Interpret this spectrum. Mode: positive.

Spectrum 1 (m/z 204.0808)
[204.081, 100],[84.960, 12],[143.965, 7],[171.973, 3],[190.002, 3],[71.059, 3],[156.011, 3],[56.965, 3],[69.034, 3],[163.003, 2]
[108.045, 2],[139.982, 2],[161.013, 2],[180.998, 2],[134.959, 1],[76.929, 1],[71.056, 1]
Small ions: 69.034 C4H5O+. RT 3.0 min.

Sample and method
Mass spectrometer: Q Exactive Plus
Extract: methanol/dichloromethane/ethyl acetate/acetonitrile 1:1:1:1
Material: backyard soil
State: AL
Method: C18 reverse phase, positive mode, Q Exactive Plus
Setting: city: Ardmore
Dataset: Universtiy of Oklahoma USA soils 2019
Accession: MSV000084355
